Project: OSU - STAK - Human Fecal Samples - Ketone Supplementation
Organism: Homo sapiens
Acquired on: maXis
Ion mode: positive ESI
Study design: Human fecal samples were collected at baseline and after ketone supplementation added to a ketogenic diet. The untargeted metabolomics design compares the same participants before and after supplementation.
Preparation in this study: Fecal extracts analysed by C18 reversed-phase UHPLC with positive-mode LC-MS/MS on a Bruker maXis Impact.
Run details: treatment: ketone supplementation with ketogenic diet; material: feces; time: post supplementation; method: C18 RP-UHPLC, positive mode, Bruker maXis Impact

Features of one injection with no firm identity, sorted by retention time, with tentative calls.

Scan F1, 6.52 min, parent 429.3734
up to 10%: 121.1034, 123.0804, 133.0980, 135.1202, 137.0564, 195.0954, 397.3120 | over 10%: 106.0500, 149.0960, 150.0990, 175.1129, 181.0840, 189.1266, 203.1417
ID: Tentative composition C29H49O2+. A better scan would help confirm this.
Candidates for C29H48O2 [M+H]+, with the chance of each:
CC(C)=CCCC(C)CCCC(C)CCCC1(C)CCc2c(C)c(O)c(C)c(C)c2O1: 0.07
Cc1cc(C)c2c(c1C)OC(C)(CCCC(C)CCCC(C)CCCC1(C)CO1)CC2 (in silico): 0.04
Cc1cc(C)c2c(c1C)OC(C)(CCCC(C)CCCC(C)CCCC(C)C=O)CC2 (in silico): 0.03
other: 0.86
Peak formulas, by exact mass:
123.0804 C8H11O+
149.0960 C10H13O+
189.1266 C13H17O+
203.1417 C14H19O+

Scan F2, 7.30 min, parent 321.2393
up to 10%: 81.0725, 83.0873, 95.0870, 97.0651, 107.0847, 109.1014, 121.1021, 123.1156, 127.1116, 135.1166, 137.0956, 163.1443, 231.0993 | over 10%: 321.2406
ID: Ion formula C18H34NaO3+; adduct and structure open. Class: Fatty Acyls. This ion alone may not settle the call.
Peak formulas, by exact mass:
97.0651 C6H9O+
107.0847 C8H11+
109.1014 C8H13+
123.1156 C9H15+
127.1116 C8H15O+
135.1166 C10H15+
137.0956 C9H13O+
321.2406 C18H34NaO3+ (precursor)

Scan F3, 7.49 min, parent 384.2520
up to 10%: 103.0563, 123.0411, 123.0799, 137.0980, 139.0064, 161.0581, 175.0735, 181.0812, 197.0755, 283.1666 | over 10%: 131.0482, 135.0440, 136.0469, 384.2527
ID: Ion formula C24H34NO3+; adduct and structure open. Class: Benzodioxoles. A better scan would help confirm this.
Peak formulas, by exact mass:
123.0799 C8H11O+
131.0482 C9H7O+
135.0440 C8H7O2+
384.2527 C24H34NO3+ (precursor)

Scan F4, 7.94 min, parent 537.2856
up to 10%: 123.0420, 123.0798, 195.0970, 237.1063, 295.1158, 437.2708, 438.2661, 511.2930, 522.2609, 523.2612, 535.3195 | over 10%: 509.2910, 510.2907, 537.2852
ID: Mass differences fit CO to 509.2910. Formula: undetermined. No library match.

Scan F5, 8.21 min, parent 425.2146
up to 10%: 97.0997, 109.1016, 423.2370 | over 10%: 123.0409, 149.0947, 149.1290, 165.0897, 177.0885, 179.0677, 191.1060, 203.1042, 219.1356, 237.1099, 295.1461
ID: Low-mass fragments fit 109.1016 C8H13+. Formula: undetermined. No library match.

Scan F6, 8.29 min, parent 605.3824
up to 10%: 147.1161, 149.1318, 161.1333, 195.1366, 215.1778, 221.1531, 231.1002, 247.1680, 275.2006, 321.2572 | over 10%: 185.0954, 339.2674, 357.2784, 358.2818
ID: Likely formula C38H52O6 ([M+H]+, ion C38H53O6+).
Candidates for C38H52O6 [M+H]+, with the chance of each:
COc1ccc2cc(C(C)C(=O)OC3CCC4(C)C(CCC5C4CC(O)C4(C)C(C(C)CCC(=O)O)CCC54)C3)ccc2c1 (in silico): 0.17
other: 0.83
Peak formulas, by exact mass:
147.1161 C11H15+
149.1318 C11H17+
185.0954 C13H13O+
195.1366 C12H19O2+
215.1778 C16H23+
221.1531 C14H21O2+
231.1002 C14H15O3+
247.1680 C16H23O2+
275.2006 C18H27O2+
321.2572 C24H33+
339.2674 C24H35O+
357.2784 C24H37O2+

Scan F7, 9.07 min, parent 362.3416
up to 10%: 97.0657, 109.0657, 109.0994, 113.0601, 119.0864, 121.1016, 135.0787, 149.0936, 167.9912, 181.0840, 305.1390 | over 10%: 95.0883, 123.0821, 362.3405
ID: Tentative composition C24H44NO+. A better scan would help confirm this.

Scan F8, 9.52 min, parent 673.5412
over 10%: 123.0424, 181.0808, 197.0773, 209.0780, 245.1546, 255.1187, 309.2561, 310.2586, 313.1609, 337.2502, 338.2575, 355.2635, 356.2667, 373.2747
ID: Tentative composition C42H73O6+. A better scan would help confirm this.
Peak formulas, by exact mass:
309.2561 C23H33+
337.2502 C24H33O+
338.2575 C24H34O+•
355.2635 C24H35O2+
373.2747 C24H37O3+

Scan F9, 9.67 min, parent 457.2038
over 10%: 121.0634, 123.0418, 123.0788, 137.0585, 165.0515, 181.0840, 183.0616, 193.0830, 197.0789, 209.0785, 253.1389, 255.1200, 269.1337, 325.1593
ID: Formula: undetermined. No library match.

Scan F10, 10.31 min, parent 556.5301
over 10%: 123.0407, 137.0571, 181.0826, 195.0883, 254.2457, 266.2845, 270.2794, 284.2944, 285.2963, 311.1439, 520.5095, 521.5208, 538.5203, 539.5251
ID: A weak lead: Cer 34:0;O3, C34H69NO4, [M+H]+.

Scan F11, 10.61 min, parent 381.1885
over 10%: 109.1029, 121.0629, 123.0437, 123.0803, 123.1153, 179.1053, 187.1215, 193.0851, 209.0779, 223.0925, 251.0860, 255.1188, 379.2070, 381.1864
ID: Low-mass fragments fit 123.0803 C8H11O+. Formula: undetermined. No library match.
